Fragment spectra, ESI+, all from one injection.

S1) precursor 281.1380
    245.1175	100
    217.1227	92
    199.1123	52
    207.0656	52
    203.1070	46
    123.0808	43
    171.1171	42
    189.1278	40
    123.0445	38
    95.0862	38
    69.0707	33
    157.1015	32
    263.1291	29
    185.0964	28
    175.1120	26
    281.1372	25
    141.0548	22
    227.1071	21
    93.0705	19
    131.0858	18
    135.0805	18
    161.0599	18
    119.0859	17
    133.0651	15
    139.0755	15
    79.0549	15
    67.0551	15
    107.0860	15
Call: Precursor loses H2O to 263.1291, 2 H2O to 245.1175, 3 H2O to 227.1071, CH2O2 + H2O to 217.1227. Low-mass fragments fit 171.1171 C13H15+, 157.1015 C12H13+, 131.0858 C10H11+, 119.0859 C9H11+, 107.0860 C8H11+, 95.0862 C7H11+, 93.0705 C7H9+, 79.0549 C6H7+, 69.0707 C5H9+, 67.0551 C5H7+. Observed at 10.3 min.

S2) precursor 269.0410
    148.0217	100 C8H6NS+
    233.1537	16
    122.0274	14 C3H8NO2S+
    110.0605	11 C6H8NO+
    251.1647	9
    179.9940	8 C8H6NS2+ loss of C3H7NO2
    109.1016	7 C8H13+
    179.1069	7
    151.9837	7 C3H6NO2S2+
    215.1432	7
    193.1227	7
    135.0808	6 C9H11O+
    191.1436	6
    86.0971	6
    81.0706	6 C6H9+
    95.0861	6 C7H11+
    118.0655	6 C8H8N+
    107.0860	5 C8H11+
    187.1484	5
    173.1329	5
    151.1120	5
    93.0705	5 C7H9+
    205.1589	4
    133.1014	4 C10H13+
    205.1225	4
    187.1123	4
    175.1122	4
    145.1014	4
Call: Likely formula C11H12N2O2S2 ([M+H]+, ion C11H13N2O2S2+). Observed at 10.2 min.

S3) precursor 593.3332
    344.1725	100 C19H24N2O4+•
    343.1653	38 C19H23N2O4+
    468.2498	16 C26H34N3O5+
    469.2574	5
    593.3341	5 C33H45N4O6+ (precursor)
    345.1740	4
    325.1551	2
    271.1443	1
    301.1549	1
Call: Likely formula C33H44N4O6 ([M+H]+, ion C33H45N4O6+). Class: Tetrapyrroles and derivatives. Observed at 10.3 min.
Candidates for C33H44N4O6 [M+H]+, with the chance of each: CCC1=C(C)C(Cc2[nH]c(C=C3N=C(CC4NC(=O)C(C)C4CC)C(C)=C3CCC(=O)O)c(CCC(=O)O)c2C)NC1=O (in silico): 0.16; none of these: 0.84

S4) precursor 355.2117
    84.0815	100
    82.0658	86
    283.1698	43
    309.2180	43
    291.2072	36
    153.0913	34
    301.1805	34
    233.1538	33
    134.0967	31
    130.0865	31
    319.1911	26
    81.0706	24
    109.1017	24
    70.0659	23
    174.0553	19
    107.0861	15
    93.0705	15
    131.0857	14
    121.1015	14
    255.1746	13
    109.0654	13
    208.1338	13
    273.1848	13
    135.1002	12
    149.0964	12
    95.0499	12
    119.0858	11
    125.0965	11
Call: Precursor loses 2 H2O to 319.1911, 3 H2O to 301.1805. Low-mass fragments fit 134.0967 C9H12N+, 131.0857 C10H11+, 121.1015 C9H13+, 119.0858 C9H11+, 109.1017 C8H13+, 109.0654 C7H9O+, 107.0861 C8H11+, 95.0499 C6H7O+, 93.0705 C7H9+, 84.0815 C5H10N+, 82.0658 C5H8N+, 81.0706 C6H9+, 70.0659 C4H8N+. Observed at 10.3 min.

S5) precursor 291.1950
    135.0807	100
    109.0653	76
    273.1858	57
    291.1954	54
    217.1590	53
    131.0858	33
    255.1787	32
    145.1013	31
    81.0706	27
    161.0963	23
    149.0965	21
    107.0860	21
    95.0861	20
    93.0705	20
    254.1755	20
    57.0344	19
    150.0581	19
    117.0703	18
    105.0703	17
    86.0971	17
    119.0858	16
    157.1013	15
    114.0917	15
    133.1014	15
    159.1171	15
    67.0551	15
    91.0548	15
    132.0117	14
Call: Precursor loses H2O to 273.1858. Low-mass fragments fit 159.1171 C12H15+, 157.1013 C12H13+, 145.1013 C11H13+, 133.1014 C10H13+, 131.0858 C10H11+, 119.0858 C9H11+, 117.0703 C9H9+, 107.0860 C8H11+, 105.0703 C8H9+, 95.0861 C7H11+, 93.0705 C7H9+, 91.0548 C7H7+, 86.0971 C5H12N+, 81.0706 C6H9+, 67.0551 C5H7+, 57.0344 C3H5O+. Observed at 10.3 min.

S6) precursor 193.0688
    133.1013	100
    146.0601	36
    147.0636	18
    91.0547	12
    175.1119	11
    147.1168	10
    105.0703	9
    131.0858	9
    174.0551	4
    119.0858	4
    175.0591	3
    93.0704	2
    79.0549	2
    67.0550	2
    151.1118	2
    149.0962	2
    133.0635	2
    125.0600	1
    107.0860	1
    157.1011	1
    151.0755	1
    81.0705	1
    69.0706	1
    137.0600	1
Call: Composition C10H10NO3+; not identified further. What was isolated is the M+1 isotope of that ion. Observed at 10.3 min.

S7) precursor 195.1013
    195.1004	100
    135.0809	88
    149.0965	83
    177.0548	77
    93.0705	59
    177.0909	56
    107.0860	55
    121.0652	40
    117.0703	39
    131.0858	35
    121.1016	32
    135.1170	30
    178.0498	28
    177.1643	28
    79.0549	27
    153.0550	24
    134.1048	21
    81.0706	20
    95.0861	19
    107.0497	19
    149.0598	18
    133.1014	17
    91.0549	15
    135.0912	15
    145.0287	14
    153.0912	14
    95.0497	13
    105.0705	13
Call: Precursor loses H2O to 177.0909, CH2O2 to 149.0965, C2H4O2 to 135.0809, CH2O2 + H2O to 131.0858. Low-mass fragments fit 135.1170 C10H15+, 133.1014 C10H13+, 131.0858 C10H11+, 121.1016 C9H13+, 117.0703 C9H9+, 107.0860 C8H11+, 107.0497 C7H7O+, 105.0705 C8H9+, 95.0861 C7H11+, 95.0497 C6H7O+, 93.0705 C7H9+, 91.0549 C7H7+, 81.0706 C6H9+, 79.0549 C6H7+. Observed at 10.2 min.

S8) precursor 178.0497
    150.0552	100 C8H8NO2+ loss of CO
    178.0502	54 C9H8NO3+ (precursor)
    150.0912	10
    122.0605	9 C7H8NO+ loss of C2O2
    135.0318	6
    95.0497	5 C6H7O+ loss of C3HNO2
    59.0501	3
    141.0549	2
    131.0858	2
    91.0548	2
    119.0855	2
    117.0707	1
    121.1016	1
    149.0963	1
    123.0446	1
    105.0704	1
    160.0397	1
    81.0706	1
    160.0762	1
    107.0861	1
    93.0706	1
    151.0585	1
    159.0804	1
    113.9642	1
    159.1170	1
    161.0961	1
    125.0597	1
Call: Likely formula C9H7NO3 ([M+H]+, ion C9H8NO3+). Observed at 10.3 min.
Candidates for C9H7NO3 [M+H]+, with the chance of each: 5-Methoxyisatin, COc1ccc2c(c1)C(=O)C(=O)N2: 0.18; none of these: 0.82

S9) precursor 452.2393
    146.0813	100 C6H12NO3+
    156.0770	27 C6H10N3O2+
    100.0762	26 C5H10NO+
    86.0971	24 C5H12N+
    259.1656	23 C12H23N2O4+
    110.0718	14 C5H8N3+
    70.0659	6 C4H8N+
    213.1601	6 C11H21N2O2+
    241.1551	5 C12H21N2O3+
    156.0655	4
    116.0710	3
    173.0927	3
    213.1243	3
    120.0812	2
    166.0865	2
    84.0815	2
    215.1397	2
    124.0397	2
    279.1710	2
    241.0283	1
    169.1341	1
    209.1176	1
    331.1284	1
    69.0706	1
    85.0655	1
    82.0658	1
    269.1511	1
    95.0862	1
Call: Likely formula C22H33N3O7 ([M+H]+, ion C22H34N3O7+). Observed at 10.2 min.

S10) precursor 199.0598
    140.0470	100 C7H8O3+•
    155.0705	38 C8H11O3+ loss of CO2
    181.0863	24
    153.0913	21
    123.0445	21 C7H7O2+ loss of C2H4O3
    69.0707	21 C5H9+
    95.0498	18 C6H7O+
    111.1173	15
    135.0807	14
    123.0808	13
    121.1015	12
    107.0860	11
    93.0705	11 C7H9+
    139.0757	10
    181.0501	10 C9H9O4+ loss of H2O
    163.0755	9
    137.0963	8
    125.0964	7
    181.1223	6
    135.1172	6
    111.0809	6 C7H11O+ loss of C2O4
    163.1118	6
    121.0653	5 C8H9O+ loss of CH2O4
    199.0605	5 C9H11O5+ (precursor)
    97.0654	5 C6H9O+
    81.0706	4 C6H9+
    83.0862	4 C6H11+
    139.0395	4 C7H7O3+ loss of C2H4O2
Call: Tentatively Syringic acid, COc1cc(C(=O)O)cc(OC)c1O (C9H10O5, [M+H]+). Class: Benzene and substituted derivatives. Observed at 10.2 min.
Candidates for C9H10O5 [M+H]+, with the chance of each: Syringic acid, COc1cc(C(=O)O)cc(OC)c1O: 0.58; 3-Hydroxy-4,5-dimethoxybenzoic acid, COc1cc(C(=O)O)cc(O)c1OC: 0.18; none of these: 0.24

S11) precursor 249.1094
    249.1108	100 C12H18NaO4+ (precursor)
    121.1016	94 C9H13+
    137.0461	88
    95.0861	64 C7H11+
    93.0705	62 C7H9+
    161.0965	60 C11H13O+ loss of CH5NaO3
    167.1069	55 C10H15O2+ loss of C2H3NaO2
    81.0706	50 C6H9+
    107.0860	45 C8H11+
    149.0965	45 C10H13O+
    137.0599	34 C8H9O2+
    135.1172	30 C10H15+
    131.0859	30 C10H11+
    67.0550	27 C5H7+
    109.1017	26 C8H13+
    157.1014	22 C12H13+ loss of H5NaO4
    133.0653	22 C9H9O+
    139.1120	22 C9H15O+
    177.1643	21
    147.0808	21 C10H11O+
    185.1177	20 C10H17O3+ loss of C2HNaO
    119.0859	20 C9H11+
    79.0548	19 C6H7+
    175.0760	19 C11H11O2+ loss of CH7NaO2
    105.0704	19 C8H9+
    97.0655	19 C6H9O+
    69.0706	19 C5H9+
    111.0810	19 C7H11O+
Call: Likely formula C12H18O4 ([M+Na]+, ion C12H18NaO4+). This ion alone may not settle the call. Observed at 10.3 min.

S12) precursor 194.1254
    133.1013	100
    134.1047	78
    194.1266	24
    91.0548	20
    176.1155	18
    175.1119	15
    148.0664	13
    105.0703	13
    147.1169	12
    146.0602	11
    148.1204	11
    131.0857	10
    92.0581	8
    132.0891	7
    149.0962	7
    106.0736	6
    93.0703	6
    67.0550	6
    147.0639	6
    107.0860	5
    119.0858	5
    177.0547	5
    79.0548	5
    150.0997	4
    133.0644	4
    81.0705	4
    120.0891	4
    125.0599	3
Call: Likely Jasmonic acid, CCC=CCC1C(=O)CCC1CC(=O)O or a close isomer (C12H18O3, [M+H-H2O]+). What was isolated is the M+1 isotope of that ion. Observed at 10.3 min.

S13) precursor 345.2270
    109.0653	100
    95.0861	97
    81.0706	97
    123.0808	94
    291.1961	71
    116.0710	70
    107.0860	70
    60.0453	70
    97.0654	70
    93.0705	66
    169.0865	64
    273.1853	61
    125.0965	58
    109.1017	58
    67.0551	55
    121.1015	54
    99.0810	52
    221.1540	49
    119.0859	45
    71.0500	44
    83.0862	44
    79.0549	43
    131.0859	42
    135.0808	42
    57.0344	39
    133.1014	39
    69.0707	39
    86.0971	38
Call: Precursor loses 3 H2O to 291.1961. Low-mass fragments fit 133.1014 C10H13+, 131.0859 C10H11+, 121.1015 C9H13+, 119.0859 C9H11+, 116.0710 C5H10NO2+, 109.1017 C8H13+, 107.0860 C8H11+, 99.0810 C6H11O+, 97.0654 C6H9O+, 95.0861 C7H11+, 93.0705 C7H9+, 86.0971 C5H12N+, 83.0862 C6H11+, 81.0706 C6H9+, 79.0549 C6H7+, 71.0500 C4H7O+, 69.0707 C5H9+, 67.0551 C5H7+, 60.0453 C2H6NO+, 57.0344 C3H5O+. Observed at 10.3 min.

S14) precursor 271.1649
    112.0761	100 C6H10NO+
    70.0659	58 C4H8N+
    140.0708	45 C7H10NO2+
    126.0917	41 C7H12NO+
    154.0864	15 C8H12NO2+
    116.0710	15 C5H10NO2+
    189.1280	6
    225.0664	4
    225.1395	4
    123.0808	4
    97.0654	3
    128.1072	3
    203.0817	3
    95.0862	3
    235.1439	3
    193.1229	3
    72.0815	3
    137.0597	3
    93.0705	3
    81.0707	3
    217.1216	3
    107.0861	3
    175.1121	3
    133.1015	3
    135.0807	3
    147.1172	2
    121.1014	2
    165.0913	2
Call: Likely formula C13H22N2O4 ([M+H]+, ion C13H23N2O4+). This scan alone may not settle the call. Observed at 10.3 min.

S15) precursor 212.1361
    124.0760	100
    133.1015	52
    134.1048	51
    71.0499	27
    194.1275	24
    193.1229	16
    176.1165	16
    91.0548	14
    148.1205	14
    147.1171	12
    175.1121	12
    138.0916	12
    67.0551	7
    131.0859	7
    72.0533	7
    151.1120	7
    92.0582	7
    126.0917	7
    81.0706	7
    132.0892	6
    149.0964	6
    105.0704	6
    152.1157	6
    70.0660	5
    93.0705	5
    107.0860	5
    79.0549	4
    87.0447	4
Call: Composition C12H19O3+; not identified further. What was isolated is the M+1 isotope of that ion. Observed at 10.2 min.

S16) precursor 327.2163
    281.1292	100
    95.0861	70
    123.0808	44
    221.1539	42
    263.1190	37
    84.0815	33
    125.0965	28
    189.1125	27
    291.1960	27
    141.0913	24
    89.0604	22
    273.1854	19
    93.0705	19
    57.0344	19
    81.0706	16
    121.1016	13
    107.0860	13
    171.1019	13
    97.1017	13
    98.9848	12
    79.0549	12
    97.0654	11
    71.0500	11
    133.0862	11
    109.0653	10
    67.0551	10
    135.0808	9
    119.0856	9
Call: Precursor loses 2 H2O to 291.1960, 3 H2O to 273.1854. Low-mass fragments fit 121.1016 C9H13+, 119.0856 C9H11+, 107.0860 C8H11+, 97.1017 C7H13+, 97.0654 C6H9O+, 95.0861 C7H11+, 93.0705 C7H9+, 89.0604 C4H9O2+, 84.0815 C5H10N+, 81.0706 C6H9+, 79.0549 C6H7+, 71.0500 C4H7O+, 67.0551 C5H7+, 57.0344 C3H5O+. Observed at 10.3 min.

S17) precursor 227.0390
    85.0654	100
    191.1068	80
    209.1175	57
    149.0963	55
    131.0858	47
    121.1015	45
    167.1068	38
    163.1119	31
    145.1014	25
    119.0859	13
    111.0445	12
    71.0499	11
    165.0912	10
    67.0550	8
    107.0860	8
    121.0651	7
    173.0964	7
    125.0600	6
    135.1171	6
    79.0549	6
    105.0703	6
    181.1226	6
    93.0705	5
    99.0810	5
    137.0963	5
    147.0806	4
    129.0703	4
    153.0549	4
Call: Low-mass fragments fit 131.0858 C10H11+, 119.0859 C9H11+, 107.0860 C8H11+, 105.0703 C8H9+, 93.0705 C7H9+, 85.0654 C5H9O+, 79.0549 C6H7+, 71.0499 C4H7O+, 67.0550 C5H7+. Observed at 10.2 min.

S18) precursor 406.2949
    406.2965	100 C24H40NO4+ (precursor)
    388.2853	67 C24H38NO3+ loss of H2O
    213.1602	13
    169.1313	6
    353.2481	6 C24H33O2+ loss of 2 H2O + NH3
    370.2754	5 C24H36NO2+ loss of 2 H2O
    86.0951	5
    116.0687	3
    389.2897	3
    112.1103	2
    70.0641	2
    120.0788	2
    95.0840	2
    147.1146	2
    130.0631	2
    335.2391	2
    159.1147	2
    341.2486	2
    133.0990	2
    157.0990	2
    81.0687	2
    89.0583	2
    109.0994	2
    145.0989	2
    107.0838	2
    84.0795	2
    86.1010	2
    371.2553	1
Call: Ion formula probably C24H40NO4+. This scan alone may not settle the call. Observed at 10.3 min.

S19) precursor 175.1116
    175.1118	100 C12H15O+ (precursor)
    147.0633	34
    131.0859	31 C10H11+ loss of C2H4O
    133.1014	21 C10H13+ loss of C2H2O
    147.0804	20 C10H11O+ loss of C2H4
    147.1170	18 C11H15+ loss of CO
    91.0548	13 C7H7+ loss of C5H8O
    119.0858	12 C9H11+ loss of C3H4O
    105.0703	12 C8H9+ loss of C4H6O
    157.1013	11 C12H13+ loss of H2O
    133.0652	8 C9H9O+ loss of C3H6
    81.0705	7 C6H9+ loss of C6H6O
    129.0701	6 C10H9+ loss of C2H6O
    97.0654	5 C6H9O+ loss of C6H6
    139.0757	5
    69.0706	5 C5H9+
    146.0600	5
    83.0863	4 C6H11+ loss of C6H4O
    115.0756	4
    157.0863	4
    145.1017	4 C11H13+ loss of CH2O
    139.1120	4
    111.0810	3 C7H11O+ loss of C5H4
    111.0446	3
    67.0549	3 C5H7+
    95.0860	3 C7H11+ loss of C5H4O
    93.0703	3 C7H9+ loss of C5H6O
    101.0601	3
Call: Composition C12H15O+; not identified further. Observed at 10.3 min.

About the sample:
Species: Mus musculus
Instrument: Q-Exactive
Study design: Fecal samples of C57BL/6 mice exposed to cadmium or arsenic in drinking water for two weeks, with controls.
Strain: C57BL/6
Method: nanoLC Q-Exactive positive DDA
Material: feces
Time: 2 weeks exposure
Medium: drinking water
Title: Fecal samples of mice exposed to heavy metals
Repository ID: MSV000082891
